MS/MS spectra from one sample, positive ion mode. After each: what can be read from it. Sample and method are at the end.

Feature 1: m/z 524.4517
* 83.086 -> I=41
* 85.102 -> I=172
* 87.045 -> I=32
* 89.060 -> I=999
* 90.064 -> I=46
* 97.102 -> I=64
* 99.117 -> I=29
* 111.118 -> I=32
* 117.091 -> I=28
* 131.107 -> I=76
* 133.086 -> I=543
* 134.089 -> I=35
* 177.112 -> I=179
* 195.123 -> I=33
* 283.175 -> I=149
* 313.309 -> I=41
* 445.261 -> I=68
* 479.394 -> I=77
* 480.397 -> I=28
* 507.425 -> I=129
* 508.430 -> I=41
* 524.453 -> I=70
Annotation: [M+NH4]+ of C28H58O7; a weak lead is CCCCCCCCCCCCCCCCOCCOCCOCCOCCOCCOCCO or something close to it. Class: Organooxygen compounds. Retention time: 6.0 min.
Ranked candidates for C28H58O7 [M+NH4]+: 57% CCCCCCCCCCCCCCCCOCCOCCOCCOCCOCCOCCO; 43% none of these
Peak assignments: 83.086 C6H11+; 85.102 C6H13+; 97.102 C7H13+; 131.107 C7H15O2+; 283.175 C12H27O7+; 479.394 C26H55O7+ (loss of C2H7N); 507.425 C28H59O7+ (loss of NH3); 524.453 precursor

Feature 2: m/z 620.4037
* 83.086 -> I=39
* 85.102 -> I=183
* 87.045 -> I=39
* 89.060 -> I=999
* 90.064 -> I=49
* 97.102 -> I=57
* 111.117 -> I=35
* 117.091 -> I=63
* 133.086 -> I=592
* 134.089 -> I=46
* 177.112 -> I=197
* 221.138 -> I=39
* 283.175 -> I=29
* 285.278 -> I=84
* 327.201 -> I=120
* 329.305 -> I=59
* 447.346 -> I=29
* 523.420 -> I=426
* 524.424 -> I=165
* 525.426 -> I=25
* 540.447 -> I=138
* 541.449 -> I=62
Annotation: Likely CCCCCCCCCCCCCCOCCOCCOCCOCCOCCOCCOCCOS(=O)(=O)O or a close isomer (C28H58O11S, [M+NH4]+). Class: Organic sulfuric acids and derivatives. Retention time: 6.0 min.
Ranked candidates for C28H58O11S [M+NH4]+: 71% CCCCCCCCCCCCCCOCCOCCOCCOCCOCCOCCOCCOS(=O)(=O)O; 29% none of these
Peak assignments: 85.102 C6H13+; 89.060 C4H9O2+; 97.102 C7H13+; 117.091 C6H13O2+; 133.086 C6H13O3+; 177.112 C8H17O4+; 285.278 C18H37O2+; 327.201 C14H31O8+; 329.305 C20H41O3+; 523.420 C28H59O8+ (loss of H3NO3S)

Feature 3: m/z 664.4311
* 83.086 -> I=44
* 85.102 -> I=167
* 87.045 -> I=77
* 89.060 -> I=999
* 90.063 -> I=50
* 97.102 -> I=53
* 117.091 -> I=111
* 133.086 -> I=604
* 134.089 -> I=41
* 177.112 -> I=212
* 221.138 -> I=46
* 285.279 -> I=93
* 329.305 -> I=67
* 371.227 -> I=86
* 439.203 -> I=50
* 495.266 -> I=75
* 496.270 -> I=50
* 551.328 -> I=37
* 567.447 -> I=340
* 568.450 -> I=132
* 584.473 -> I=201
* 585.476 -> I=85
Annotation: Likely formula C30H62O12S ([M+NH4]+, ion C30H66NO12S+). Class: Organic sulfuric acids and derivatives. Retention time: 6.0 min.
Ranked candidates for C30H62O12S [M+NH4]+: 50% CCCCCCCCCCCCCCOCCOCCOCCOCCOCCOCCOCCOCCOS(=O)(=O)O; 50% none of these
Peak assignments: 83.086 C6H11+; 85.102 C6H13+; 87.045 C4H7O2+; 89.060 C4H9O2+; 97.102 C7H13+; 117.091 C6H13O2+; 133.086 C6H13O3+; 177.112 C8H17O4+; 221.138 C10H21O5+; 285.279 C18H37O2+; 329.305 C20H41O3+; 371.227 C16H35O9+; 567.447 C30H63O9+ (loss of H3NO3S)

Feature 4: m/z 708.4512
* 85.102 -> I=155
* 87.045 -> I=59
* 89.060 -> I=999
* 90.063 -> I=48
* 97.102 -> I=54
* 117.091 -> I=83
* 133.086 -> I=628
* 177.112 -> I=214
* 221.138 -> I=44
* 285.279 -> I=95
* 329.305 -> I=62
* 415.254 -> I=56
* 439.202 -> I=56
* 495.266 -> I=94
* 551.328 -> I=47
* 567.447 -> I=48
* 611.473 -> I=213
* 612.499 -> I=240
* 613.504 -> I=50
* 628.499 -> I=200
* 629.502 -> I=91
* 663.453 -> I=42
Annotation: Low-mass fragments fit 133.086 C6H13O3+, 117.091 C6H13O2+, 97.102 C7H13+, 89.060 C4H9O2+, 87.045 C4H7O2+, 85.102 C6H13+. Often a marker: 133.086 (polyethylene glycol unit), 89.060 (polyethylene glycol unit); isomers are possible. Retention time: 6.0 min.

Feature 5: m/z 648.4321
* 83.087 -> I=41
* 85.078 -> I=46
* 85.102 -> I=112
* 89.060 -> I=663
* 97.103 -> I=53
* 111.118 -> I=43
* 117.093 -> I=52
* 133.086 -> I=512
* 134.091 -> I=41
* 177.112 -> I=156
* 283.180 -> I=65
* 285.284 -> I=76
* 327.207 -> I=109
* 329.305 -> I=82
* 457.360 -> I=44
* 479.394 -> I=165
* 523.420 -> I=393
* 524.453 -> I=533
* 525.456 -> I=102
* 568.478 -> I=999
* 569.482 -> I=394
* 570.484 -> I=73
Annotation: Low-mass fragments fit 133.086 C6H13O3+, 89.060 C4H9O2+, 85.102 C6H13+. Often a marker: 133.086 (polyethylene glycol unit), 89.060 (polyethylene glycol unit); isomers are possible. Retention time: 6.1 min.

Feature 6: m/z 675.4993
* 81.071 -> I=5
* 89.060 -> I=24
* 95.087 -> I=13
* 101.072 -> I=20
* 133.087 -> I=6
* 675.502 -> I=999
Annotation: Ion formula probably C35H72NaO10+. Another ion of the same compound would help confirm this. Retention time: 6.1 min.

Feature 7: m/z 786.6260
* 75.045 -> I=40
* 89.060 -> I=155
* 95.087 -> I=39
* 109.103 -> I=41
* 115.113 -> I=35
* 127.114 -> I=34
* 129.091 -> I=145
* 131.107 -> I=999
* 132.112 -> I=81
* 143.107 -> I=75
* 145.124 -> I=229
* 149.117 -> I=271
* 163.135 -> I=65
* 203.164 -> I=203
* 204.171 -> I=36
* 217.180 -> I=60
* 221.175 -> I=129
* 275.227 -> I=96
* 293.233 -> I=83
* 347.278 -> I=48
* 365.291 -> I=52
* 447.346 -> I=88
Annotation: Low-mass fragments fit 149.117 C7H17O3+, 143.107 C8H15O2+, 131.107 C7H15O2+, 129.091 C7H13O2+, 89.060 C4H9O2+. Often a marker: 89.060 (polyethylene glycol unit); isomers are possible. Retention time: 6.1 min.

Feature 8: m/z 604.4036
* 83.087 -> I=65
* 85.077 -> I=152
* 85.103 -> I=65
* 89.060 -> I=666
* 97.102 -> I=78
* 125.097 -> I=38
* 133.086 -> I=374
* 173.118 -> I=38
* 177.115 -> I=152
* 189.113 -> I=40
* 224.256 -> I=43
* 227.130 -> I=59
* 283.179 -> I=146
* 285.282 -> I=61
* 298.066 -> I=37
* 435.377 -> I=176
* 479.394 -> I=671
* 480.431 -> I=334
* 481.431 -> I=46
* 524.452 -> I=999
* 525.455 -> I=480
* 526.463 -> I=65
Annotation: Low-mass fragments fit 133.086 C6H13O3+, 89.060 C4H9O2+. Often a marker: 133.086 (polyethylene glycol unit), 89.060 (polyethylene glycol unit); isomers are possible. Retention time: 6.1 min.

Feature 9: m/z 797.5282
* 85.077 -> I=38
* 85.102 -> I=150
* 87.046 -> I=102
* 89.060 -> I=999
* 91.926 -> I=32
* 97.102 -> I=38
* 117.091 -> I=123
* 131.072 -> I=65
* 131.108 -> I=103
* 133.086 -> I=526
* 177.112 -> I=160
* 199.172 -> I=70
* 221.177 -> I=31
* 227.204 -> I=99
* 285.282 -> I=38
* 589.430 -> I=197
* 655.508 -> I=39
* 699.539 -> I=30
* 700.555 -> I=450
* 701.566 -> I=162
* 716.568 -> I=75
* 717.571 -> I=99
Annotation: Low-mass fragments fit 133.086 C6H13O3+, 117.091 C6H13O2+, 89.060 C4H9O2+, 85.102 C6H13+. Often a marker: 133.086 (polyethylene glycol unit), 89.060 (polyethylene glycol unit); isomers are possible. Retention time: 6.1 min.

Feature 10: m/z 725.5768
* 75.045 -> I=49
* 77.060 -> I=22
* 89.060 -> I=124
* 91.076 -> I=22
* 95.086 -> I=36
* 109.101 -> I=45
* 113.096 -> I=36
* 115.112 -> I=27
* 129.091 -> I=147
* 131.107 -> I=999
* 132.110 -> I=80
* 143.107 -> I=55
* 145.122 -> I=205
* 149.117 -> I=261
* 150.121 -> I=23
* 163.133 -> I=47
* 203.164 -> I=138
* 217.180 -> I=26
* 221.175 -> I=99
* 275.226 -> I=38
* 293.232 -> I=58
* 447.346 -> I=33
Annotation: Ion formula probably C39H81O11+. Another ion of the same compound would help confirm this. Retention time: 6.1 min.
Peak assignments: 75.045 C3H7O2+; 109.101 C8H13+; 129.091 C7H13O2+; 131.107 C7H15O2+; 143.107 C8H15O2+; 145.122 C8H17O2+; 149.117 C7H17O3+; 163.133 C8H19O3+; 203.164 C11H23O3+; 221.175 C11H25O4+; 293.232 C15H33O5+

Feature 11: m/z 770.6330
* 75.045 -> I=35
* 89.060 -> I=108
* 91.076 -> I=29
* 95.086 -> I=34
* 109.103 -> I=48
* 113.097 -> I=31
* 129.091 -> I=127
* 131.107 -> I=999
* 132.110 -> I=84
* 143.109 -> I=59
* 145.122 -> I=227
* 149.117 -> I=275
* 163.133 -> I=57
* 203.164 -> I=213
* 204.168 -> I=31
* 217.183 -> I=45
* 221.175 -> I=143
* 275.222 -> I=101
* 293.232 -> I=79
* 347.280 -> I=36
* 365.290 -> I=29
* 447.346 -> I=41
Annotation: Low-mass fragments fit 163.133 C8H19O3+, 149.117 C7H17O3+, 145.122 C8H17O2+, 131.107 C7H15O2+, 129.091 C7H13O2+, 89.060 C4H9O2+. Retention time: 6.1 min.

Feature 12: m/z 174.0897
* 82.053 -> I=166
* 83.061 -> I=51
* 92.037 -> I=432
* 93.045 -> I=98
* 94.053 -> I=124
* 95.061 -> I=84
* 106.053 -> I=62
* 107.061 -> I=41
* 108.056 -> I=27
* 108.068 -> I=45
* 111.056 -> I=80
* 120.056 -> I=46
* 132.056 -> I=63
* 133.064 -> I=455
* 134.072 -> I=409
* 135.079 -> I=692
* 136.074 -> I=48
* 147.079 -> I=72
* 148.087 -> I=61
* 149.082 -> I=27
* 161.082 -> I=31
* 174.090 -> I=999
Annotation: Losses from the precursor: HCN to 147.079. Low-mass fragments fit 134.072 C7H8N3+, 132.056 C7H6N3+, 120.056 C6H6N3+, 107.061 C6H7N2+, 95.061 C5H7N2+, 83.061 C4H7N2+. Retention time: 6.1 min.

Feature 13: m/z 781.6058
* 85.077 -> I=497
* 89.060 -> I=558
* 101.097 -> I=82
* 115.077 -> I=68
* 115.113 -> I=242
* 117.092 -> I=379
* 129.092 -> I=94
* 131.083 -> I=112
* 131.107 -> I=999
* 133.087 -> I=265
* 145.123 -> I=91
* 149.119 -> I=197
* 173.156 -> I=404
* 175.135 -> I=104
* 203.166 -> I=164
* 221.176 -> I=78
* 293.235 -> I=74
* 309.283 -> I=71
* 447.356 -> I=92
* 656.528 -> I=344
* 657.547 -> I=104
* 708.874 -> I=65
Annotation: Low-mass fragments fit 131.107 C7H15O2+, 89.060 C4H9O2+, 85.077 C4H9N2+. Often a marker: 89.060 (polyethylene glycol unit); isomers are possible. Retention time: 6.1 min.

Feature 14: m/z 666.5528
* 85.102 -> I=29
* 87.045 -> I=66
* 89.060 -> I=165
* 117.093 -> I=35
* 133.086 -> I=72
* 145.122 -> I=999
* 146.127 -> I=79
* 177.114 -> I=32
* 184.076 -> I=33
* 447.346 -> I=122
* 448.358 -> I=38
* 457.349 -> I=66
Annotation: Low-mass fragments fit 145.122 C8H17O2+, 133.086 C6H13O3+, 89.060 C4H9O2+, 87.045 C4H7O2+. Often a marker: 89.060 (polyethylene glycol unit); isomers are possible. Retention time: 6.1 min.

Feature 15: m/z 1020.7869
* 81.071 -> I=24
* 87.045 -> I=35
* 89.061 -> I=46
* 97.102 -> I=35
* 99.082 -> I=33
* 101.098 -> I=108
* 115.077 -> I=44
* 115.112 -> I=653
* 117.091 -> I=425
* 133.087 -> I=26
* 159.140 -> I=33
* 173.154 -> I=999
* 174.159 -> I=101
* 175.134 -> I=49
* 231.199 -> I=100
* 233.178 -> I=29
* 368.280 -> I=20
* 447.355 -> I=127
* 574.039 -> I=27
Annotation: Low-mass fragments fit 173.154 C10H21O2+, 117.091 C6H13O2+, 115.112 C7H15O+. Retention time: 6.1 min.

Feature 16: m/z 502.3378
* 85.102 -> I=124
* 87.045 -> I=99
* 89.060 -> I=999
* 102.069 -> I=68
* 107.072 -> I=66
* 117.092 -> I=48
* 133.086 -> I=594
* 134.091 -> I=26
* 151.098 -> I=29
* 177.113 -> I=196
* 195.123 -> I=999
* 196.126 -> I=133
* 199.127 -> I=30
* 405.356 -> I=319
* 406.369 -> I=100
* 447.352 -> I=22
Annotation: [M+NH4]+ of C23H48O8S; a weak lead is CCCCCCCCCCCCCCCOCCOCCOCCOCCOS(=O)(=O)O or something close to it. Class: Organic sulfuric acids and derivatives. Retention time: 6.2 min.
Ranked candidates for C23H48O8S [M+NH4]+: 63% CCCCCCCCCCCCCCCOCCOCCOCCOCCOS(=O)(=O)O; 37% none of these
Peak assignments: 85.102 C6H13+; 89.060 C4H9O2+; 117.092 C6H13O2+; 133.086 C6H13O3+; 177.113 C8H17O4+; 195.123 C8H19O5+; 405.356 C23H49O5+ (loss of H3NO3S)

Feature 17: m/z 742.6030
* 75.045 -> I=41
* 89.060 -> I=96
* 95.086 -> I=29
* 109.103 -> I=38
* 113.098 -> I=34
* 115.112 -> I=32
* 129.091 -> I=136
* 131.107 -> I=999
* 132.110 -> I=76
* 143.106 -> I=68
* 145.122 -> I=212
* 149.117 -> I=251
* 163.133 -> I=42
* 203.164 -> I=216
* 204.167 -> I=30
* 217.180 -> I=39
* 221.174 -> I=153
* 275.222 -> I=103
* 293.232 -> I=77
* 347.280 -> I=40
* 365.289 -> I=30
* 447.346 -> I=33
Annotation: Likely formula C39H80O11 ([M+NH4]+, ion C39H84NO11+). Class: Organooxygen compounds. A better scan would help confirm this. Retention time: 6.2 min.
Peak assignments: 75.045 C3H7O2+; 129.091 C7H13O2+; 131.107 C7H15O2+; 143.106 C8H15O2+; 145.122 C8H17O2+; 149.117 C7H17O3+; 163.133 C8H19O3+; 203.164 C11H23O3+; 221.174 C11H25O4+; 275.222 C15H31O4+; 293.232 C15H33O5+; 347.280 C19H39O5+

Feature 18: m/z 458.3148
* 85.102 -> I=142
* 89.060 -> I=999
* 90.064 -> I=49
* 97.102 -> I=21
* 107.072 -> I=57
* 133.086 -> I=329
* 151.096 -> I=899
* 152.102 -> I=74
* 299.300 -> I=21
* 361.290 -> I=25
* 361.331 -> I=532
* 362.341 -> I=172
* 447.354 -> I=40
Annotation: Likely 2-[2-(2-pentadecoxyethoxy)ethoxy]ethyl hydrogen sulfate, CCCCCCCCCCCCCCCOCCOCCOCCOS(=O)(=O)O or a close isomer (C21H44O7S, [M+NH4]+). Retention time: 6.2 min.
Ranked candidates for C21H44O7S [M+NH4]+: 71% 2-[2-(2-pentadecoxyethoxy)ethoxy]ethyl hydrogen sulfate, CCCCCCCCCCCCCCCOCCOCCOCCOS(=O)(=O)O; 29% none of these
Peak assignments: 85.102 C6H13+; 89.060 C4H9O2+; 133.086 C6H13O3+; 151.096 C6H15O4+; 361.331 C21H45O4+ (loss of H3NO3S)

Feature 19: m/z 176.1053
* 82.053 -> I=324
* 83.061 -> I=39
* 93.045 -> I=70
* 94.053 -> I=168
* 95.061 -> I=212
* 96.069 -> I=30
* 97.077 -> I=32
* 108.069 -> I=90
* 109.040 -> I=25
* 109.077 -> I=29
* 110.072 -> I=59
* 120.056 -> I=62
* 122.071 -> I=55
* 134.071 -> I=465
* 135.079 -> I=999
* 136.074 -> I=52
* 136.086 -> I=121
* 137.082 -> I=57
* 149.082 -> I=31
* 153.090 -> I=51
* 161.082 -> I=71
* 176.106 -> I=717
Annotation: Low-mass fragments fit 161.082 C8H9N4+, 137.082 C6H9N4+, 134.071 C7H8N3+, 122.071 C6H8N3+, 120.056 C6H6N3+, 110.072 C5H8N3+. Retention time: 6.2 min.

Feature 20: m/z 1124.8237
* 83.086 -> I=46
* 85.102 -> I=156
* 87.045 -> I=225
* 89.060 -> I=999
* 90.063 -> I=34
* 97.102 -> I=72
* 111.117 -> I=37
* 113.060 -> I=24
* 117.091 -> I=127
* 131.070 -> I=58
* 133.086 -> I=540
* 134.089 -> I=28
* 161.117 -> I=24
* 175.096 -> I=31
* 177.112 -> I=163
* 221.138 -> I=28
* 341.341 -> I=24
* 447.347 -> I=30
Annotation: [M+NH4]+ of C56H114O20; a weak lead is CCCCCCCCCCCCCCCCCCOCCOCCOCCOCCOCCOCCOCCOCCOCCOCCOCCOCCOCCOCCOCCOCCOCCOCCOCCO or something close to it. Retention time: 6.2 min.
Ranked candidates for C56H114O20 [M+NH4]+: 41% CCCCCCCCCCCCCCCCCCOCCOCCOCCOCCOCCOCCOCCOCCOCCOCCOCCOCCOCCOCCOCCOCCOCCOCCOCCO; 59% none of these
Peak assignments: 83.086 C6H11+; 85.102 C6H13+; 87.045 C4H7O2+; 89.060 C4H9O2+; 97.102 C7H13+; 117.091 C6H13O2+; 131.070 C6H11O3+; 133.086 C6H13O3+; 177.112 C8H17O4+

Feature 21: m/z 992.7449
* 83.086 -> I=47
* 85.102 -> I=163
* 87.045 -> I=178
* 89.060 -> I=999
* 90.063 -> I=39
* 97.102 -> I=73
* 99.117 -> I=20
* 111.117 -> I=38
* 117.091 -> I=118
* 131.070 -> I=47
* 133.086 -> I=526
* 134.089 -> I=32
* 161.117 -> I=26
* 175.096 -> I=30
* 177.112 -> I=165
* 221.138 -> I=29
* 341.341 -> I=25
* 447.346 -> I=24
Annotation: [M+NH4]+ of C50H102O17; a weak lead is CCCCCCCCCCCCCCCCCCOCCOCCOCCOCCOCCOCCOCCOCCOCCOCCOCCOCCOCCOCCOCCOCCO or something close to it. Retention time: 6.2 min.
Ranked candidates for C50H102O17 [M+NH4]+: 53% CCCCCCCCCCCCCCCCCCOCCOCCOCCOCCOCCOCCOCCOCCOCCOCCOCCOCCOCCOCCOCCOCCO; 4% CC(C)CCCCCCCCCCCCCCCOCCOCCOCCOCCOCCOCCOCCOCCOCCOCCOCCOCCOCCOCCOCCOCCO; 43% none of these
Peak assignments: 83.086 C6H11+; 85.102 C6H13+; 87.045 C4H7O2+; 89.060 C4H9O2+; 97.102 C7H13+; 117.091 C6H13O2+; 131.070 C6H11O3+; 133.086 C6H13O3+; 177.112 C8H17O4+

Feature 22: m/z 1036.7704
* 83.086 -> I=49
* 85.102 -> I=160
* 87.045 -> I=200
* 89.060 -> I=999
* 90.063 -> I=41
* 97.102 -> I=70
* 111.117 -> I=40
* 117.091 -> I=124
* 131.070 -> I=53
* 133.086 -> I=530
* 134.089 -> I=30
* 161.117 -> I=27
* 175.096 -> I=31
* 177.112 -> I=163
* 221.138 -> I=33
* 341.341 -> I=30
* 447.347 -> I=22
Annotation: Likely formula C52H106O18 ([M+NH4]+, ion C52H110NO18+). Retention time: 6.2 min.
Ranked candidates for C52H106O18 [M+NH4]+: 48% CCCCCCCCCCCCCCCCCCOCCOCCOCCOCCOCCOCCOCCOCCOCCOCCOCCOCCOCCOCCOCCOCCOCCO; 52% none of these
Peak assignments: 83.086 C6H11+; 85.102 C6H13+; 87.045 C4H7O2+; 89.060 C4H9O2+; 97.102 C7H13+; 117.091 C6H13O2+; 131.070 C6H11O3+; 133.086 C6H13O3+; 177.112 C8H17O4+

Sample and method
Listed for the study as a whole: Homo sapiens, environmental samples
Mass spectrometer: Orbitrap (Q-Exactive)
Study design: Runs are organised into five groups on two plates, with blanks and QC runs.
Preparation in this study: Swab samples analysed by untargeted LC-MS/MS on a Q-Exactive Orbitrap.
Material: swab
